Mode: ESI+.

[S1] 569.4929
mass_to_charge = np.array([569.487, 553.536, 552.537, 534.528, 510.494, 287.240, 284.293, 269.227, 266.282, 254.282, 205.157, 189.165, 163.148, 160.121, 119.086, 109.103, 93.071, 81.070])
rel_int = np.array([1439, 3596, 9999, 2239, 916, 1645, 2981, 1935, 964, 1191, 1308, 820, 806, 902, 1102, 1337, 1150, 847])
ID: Fragments with one fitting formula: 163.148 C12H19+, 119.086 C9H11+, 93.071 C7H9+, 81.070 C6H9+. No formula scored well. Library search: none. RT 503 s.

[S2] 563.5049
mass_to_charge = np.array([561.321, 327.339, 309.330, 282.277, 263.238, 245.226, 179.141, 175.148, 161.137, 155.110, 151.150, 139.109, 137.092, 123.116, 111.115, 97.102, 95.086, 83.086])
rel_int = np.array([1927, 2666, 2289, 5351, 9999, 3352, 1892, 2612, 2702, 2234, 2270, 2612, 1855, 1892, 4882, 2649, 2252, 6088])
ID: Fragments with one fitting formula: 123.116 C9H15+, 97.102 C7H13+, 95.086 C7H11+, 83.086 C6H11+. No formula scored well. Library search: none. RT 493 s.

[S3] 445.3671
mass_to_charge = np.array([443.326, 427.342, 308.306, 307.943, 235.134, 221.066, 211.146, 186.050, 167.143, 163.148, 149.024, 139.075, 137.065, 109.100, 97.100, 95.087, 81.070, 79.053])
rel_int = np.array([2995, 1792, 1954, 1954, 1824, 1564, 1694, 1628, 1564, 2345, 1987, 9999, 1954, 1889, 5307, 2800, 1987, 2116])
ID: Fragments with one fitting formula: 167.143 C11H19O+, 163.148 C12H19+, 81.070 C6H9+, 79.053 C6H7+. No formula scored well. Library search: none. RT 492 s.

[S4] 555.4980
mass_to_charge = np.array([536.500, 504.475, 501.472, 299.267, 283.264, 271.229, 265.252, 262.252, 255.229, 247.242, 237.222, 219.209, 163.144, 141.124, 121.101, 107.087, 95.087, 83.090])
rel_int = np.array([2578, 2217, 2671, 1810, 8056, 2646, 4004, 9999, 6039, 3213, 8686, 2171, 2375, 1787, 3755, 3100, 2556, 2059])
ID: Peaks explained: 283.264 C18H35O2+, 265.252 C18H33O+, 237.222 C16H29O+. Ion formula probably C34H67O5+. RT 479 s.

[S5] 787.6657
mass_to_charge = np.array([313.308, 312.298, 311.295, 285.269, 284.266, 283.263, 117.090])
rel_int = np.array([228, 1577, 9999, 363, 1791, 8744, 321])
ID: Main product ions: 311.295 C20H39O2+, 283.263 C18H35O2+. Tentatively CCCCCCCCCCCCCCCCCC(=O)OCCOCCOCCOCCOCCOCCOC(=O)CCCCCCCCCCCCCCC or a related isomer (C46H90O9, [M+H]+). Confidence 0.57. RT 503 s.
Chance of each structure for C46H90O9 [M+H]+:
- CCCCCCCCCCCCCCCCCC(=O)OCCOCCOCCOCCOCCOCCOC(=O)CCCCCCCCCCCCCCC, p=0.57
- not listed, p=0.43

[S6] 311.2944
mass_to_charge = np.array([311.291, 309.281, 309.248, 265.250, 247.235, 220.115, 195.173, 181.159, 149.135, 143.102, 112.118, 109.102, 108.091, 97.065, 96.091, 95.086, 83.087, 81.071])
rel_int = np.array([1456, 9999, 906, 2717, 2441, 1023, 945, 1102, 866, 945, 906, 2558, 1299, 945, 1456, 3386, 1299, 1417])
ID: Ion formula probably C20H39O2+. RT 482 s.

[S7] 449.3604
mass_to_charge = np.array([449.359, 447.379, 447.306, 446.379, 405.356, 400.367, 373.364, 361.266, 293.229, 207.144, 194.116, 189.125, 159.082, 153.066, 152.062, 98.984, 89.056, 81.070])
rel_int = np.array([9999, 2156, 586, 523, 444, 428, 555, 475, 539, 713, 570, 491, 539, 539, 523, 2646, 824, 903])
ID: Ion formula probably C26H50NaO4+. This ion alone may not settle the call. RT 483 s.

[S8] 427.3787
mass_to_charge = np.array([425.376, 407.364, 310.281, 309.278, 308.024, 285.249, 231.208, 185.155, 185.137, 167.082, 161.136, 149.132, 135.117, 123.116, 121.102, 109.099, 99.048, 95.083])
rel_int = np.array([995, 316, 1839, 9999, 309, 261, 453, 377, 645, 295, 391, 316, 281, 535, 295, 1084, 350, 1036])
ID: Assigned ions: 309.278 C20H37O2+, 123.116 C9H15+. Ion C26H51O4+, likely [M+H]+ of C26H50O4; structure open. Class: Fatty Acyls. Confidence 0.79. RT 483 s.
Chance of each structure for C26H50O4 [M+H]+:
- 2-(2-butoxyethoxy)ethyl (Z)-octadec-9-enoate, CCCCCCCCC=CCCCCCCCC(=O)OCCOCCOCCCC, p=0.22
- CCCCCCCCC=CCCCCCCCC(=O)OCCOCC(C)OCCC (in silico), p=0.04
- not listed, p=0.74

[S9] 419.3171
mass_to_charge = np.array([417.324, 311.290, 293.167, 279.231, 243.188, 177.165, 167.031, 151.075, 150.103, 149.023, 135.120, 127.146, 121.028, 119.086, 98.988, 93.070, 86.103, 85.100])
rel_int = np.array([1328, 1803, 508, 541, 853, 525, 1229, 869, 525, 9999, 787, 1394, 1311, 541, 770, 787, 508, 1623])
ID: Peaks explained: 151.075 C9H11O2+, 149.023 C8H5O3+, 121.028 C7H5O2+, 85.100 C6H13+. Ion formula probably C26H43O4+. Class: Benzene and substituted derivatives. Confidence 0.84. RT 470 s.
Chance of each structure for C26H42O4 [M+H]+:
- Diisononyl phthalate, CC(C)CCCCCCOC(=O)c1ccccc1C(=O)OCCCCCCC(C)C, p=0.26
- not listed, p=0.74

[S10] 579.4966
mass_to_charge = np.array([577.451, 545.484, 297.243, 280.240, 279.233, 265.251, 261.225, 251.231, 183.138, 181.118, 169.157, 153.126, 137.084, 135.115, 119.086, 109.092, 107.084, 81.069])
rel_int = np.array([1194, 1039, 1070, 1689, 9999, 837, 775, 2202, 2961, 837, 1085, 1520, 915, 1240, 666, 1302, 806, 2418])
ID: Fragments with one fitting formula: 81.069 C6H9+. No formula scored well. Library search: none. RT 497 s.

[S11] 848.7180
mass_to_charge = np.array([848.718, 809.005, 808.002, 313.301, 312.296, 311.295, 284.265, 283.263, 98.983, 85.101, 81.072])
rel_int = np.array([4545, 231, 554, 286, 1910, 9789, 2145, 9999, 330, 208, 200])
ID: Tentatively CCCCCCCCCCCCCCCCCC(=O)OCCOCCOCCOCCOCCOCCOCCOC(=O)CCCCCCCCCCCCCCC or a related isomer (C48H94O10, [M+NH4]+). Confidence 0.53. RT 466 s.
Chance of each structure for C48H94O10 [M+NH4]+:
- CCCCCCCCCCCCCCCCCC(=O)OCCOCCOCCOCCOCCOCCOCCOC(=O)CCCCCCCCCCCCCCC, p=0.44
- not listed, p=0.56

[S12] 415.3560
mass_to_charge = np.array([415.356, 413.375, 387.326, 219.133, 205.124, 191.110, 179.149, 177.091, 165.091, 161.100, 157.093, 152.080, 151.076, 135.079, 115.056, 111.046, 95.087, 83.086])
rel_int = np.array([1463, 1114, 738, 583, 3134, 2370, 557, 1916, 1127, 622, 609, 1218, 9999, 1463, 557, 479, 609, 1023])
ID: Ion formula probably C28H47O2+. Class: Prenol lipids. Confidence 0.56. RT 488 s.
Chance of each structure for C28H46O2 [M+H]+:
- CC(=CCCC(C)CCCC1(C)CCc2cc(O)c(C)c(C)c2O1)CCCC(C)C, p=0.15
- CC(=CCCC1(C)CCc2cc(O)c(C)c(C)c2O1)CCCC(C)CCCC(C)C, p=0.07
- CC(C)=CCCC(C)CCCC(C)CCCC1(C)CCc2cc(O)c(C)c(C)c2O1, p=0.07
- CC(=CCCC1(C)CCc2c(C)c(O)cc(C)c2O1)CCCC(C)CCCC(C)C, p=0.07
- CC(=CCCC(C)CCCC1(C)CCc2c(C)c(O)cc(C)c2O1)CCCC(C)C, p=0.06
- not listed, p=0.58

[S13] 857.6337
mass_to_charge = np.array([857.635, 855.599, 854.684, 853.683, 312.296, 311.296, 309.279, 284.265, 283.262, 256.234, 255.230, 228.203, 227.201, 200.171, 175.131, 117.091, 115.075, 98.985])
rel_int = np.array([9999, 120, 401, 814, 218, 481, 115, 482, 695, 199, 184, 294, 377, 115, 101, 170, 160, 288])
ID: Ion formula probably C46H90NaO12+. A better scan would help confirm this. RT 499 s.

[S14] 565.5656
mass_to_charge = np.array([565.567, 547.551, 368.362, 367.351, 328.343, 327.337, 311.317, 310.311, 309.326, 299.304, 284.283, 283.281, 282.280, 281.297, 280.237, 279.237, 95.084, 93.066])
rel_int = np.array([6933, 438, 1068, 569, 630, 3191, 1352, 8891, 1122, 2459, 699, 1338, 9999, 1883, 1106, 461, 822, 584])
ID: Tentatively N-[2-(hexadecanoylamino)ethyl]octadecanamide, CCCCCCCCCCCCCCCCCC(=O)NCCNC(=O)CCCCCCCCCCCCCCC or a related isomer (C36H72N2O2, [M+H]+). Confidence 0.52. RT 476 s.
Chance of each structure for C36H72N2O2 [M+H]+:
- N-[2-(hexadecanoylamino)ethyl]octadecanamide, CCCCCCCCCCCCCCCCCC(=O)NCCNC(=O)CCCCCCCCCCCCCCC, p=0.49
- not listed, p=0.51

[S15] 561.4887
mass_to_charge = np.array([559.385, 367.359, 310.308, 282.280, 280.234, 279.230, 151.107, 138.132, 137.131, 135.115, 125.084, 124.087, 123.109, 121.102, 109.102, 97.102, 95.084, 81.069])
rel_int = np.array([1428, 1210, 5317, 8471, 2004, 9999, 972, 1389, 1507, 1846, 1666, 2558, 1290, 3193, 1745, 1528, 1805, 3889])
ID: Peaks explained: 279.230 C18H31O2+, 121.102 C9H13+, 109.102 C8H13+, 97.102 C7H13+, 81.069 C6H9+. Ion formula probably C36H65O4+. RT 474 s.

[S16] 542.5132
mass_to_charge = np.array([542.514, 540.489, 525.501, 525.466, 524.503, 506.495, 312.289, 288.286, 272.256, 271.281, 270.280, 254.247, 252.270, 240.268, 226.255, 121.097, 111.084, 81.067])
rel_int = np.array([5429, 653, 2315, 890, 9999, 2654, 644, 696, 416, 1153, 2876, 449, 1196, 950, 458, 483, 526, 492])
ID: Precursor loses H2O to 524.503. Ion C33H68NO4+, likely [M+H]+ of C33H67NO4; structure open. Class: Sphingolipids. A better scan would help confirm this. Confidence 0.89. RT 472 s.

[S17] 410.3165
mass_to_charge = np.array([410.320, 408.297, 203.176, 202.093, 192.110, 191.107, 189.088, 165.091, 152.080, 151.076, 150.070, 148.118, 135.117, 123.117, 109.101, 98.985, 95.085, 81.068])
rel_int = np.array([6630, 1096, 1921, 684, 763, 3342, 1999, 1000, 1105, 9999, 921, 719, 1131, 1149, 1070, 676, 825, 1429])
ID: Fragments with one fitting formula: 165.091 C10H13O2+, 151.076 C9H11O2+, 135.117 C10H15+, 123.117 C9H15+, 109.101 C8H13+, 95.085 C7H11+. No formula scored well. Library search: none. RT 461 s.

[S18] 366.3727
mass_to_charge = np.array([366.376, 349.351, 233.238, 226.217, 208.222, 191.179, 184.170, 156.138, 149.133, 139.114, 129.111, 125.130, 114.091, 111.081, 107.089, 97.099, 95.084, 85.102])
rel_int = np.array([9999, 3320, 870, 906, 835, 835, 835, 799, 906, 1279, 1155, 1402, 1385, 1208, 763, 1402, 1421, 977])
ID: Fragments with one fitting formula: 156.138 C9H18NO+, 114.091 C6H12NO+. No formula scored well. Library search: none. RT 488 s.

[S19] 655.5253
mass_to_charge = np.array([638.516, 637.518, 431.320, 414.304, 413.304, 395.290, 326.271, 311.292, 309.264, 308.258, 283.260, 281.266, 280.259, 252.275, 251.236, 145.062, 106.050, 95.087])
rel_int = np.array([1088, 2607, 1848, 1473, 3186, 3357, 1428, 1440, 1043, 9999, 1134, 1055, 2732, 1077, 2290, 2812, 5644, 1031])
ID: Ion C37H71N2O7+, likely [M+H]+ of C37H70N2O7; structure open. Class: Carboxylic acids and derivatives. A better scan would help confirm this. Confidence 0.93. RT 481 s.
Chance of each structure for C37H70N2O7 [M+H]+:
- CC(C)CCCCCCCCCCCC(=O)OC(CCCCCCCCCCCC(C)C)CC(=O)NCC(=O)NC(CO)C(=O)O, p=0.30
- NAGlySer 15:0/17:0, CCCCCCCCCCCCCCC(=O)OC(CCCCCCCC)CCCCCCCC(=O)NCC(=O)NC(CO)C(=O)O, p=0.12
- not listed, p=0.58

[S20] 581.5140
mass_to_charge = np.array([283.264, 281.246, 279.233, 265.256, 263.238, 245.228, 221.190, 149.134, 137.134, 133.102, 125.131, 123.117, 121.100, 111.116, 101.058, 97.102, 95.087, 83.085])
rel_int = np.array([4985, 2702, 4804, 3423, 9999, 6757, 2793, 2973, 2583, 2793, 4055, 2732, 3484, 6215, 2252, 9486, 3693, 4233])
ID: Ion formula probably C36H69O5+. RT 489 s.

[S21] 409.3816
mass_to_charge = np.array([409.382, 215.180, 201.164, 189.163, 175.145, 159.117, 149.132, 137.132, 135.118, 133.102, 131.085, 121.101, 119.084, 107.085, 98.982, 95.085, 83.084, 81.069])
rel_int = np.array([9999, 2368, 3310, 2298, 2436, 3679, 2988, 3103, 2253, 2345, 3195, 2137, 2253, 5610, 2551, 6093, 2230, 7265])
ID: Ion C30H49+, likely [M+H-H2O]+ of C30H50O; structure open. A better scan would help confirm this. Confidence 0.78. RT 498 s.

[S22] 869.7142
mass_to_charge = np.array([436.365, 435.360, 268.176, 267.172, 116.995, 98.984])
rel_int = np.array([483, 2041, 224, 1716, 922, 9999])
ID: Ion formula probably C48H103O8P2+. This ion alone may not settle the call. Confidence 0.58. RT 457 s.

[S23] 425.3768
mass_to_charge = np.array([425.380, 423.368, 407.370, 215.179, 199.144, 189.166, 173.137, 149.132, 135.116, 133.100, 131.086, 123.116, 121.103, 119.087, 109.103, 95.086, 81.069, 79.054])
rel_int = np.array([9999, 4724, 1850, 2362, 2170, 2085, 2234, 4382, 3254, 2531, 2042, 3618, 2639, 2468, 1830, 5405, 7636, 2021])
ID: Fragments with one fitting formula: 149.132 C11H17+, 131.086 C10H11+, 123.116 C9H15+, 95.086 C7H11+, 79.054 C6H7+. No formula scored well. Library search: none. RT 500 s.

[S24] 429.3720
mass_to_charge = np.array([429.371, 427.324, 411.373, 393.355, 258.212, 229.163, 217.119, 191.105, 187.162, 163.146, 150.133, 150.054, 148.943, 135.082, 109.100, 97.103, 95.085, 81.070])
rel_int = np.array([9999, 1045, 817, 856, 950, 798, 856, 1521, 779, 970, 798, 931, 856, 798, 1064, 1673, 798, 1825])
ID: Ion formula probably C29H49O2+. RT 458 s.

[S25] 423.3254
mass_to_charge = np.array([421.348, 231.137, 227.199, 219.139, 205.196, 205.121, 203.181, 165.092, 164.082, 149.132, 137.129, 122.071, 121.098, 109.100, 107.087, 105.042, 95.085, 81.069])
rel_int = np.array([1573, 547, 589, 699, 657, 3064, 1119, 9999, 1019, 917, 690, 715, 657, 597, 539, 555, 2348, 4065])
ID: Composition C29H43O2+; not identified further. A better scan would help confirm this. RT 479 s.

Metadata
Species: Homo sapiens
Acquired on: maXis
Material: feces (swab extract)
Extract: 90% ethanol-water
Data set: AMG Veg 500 09222016
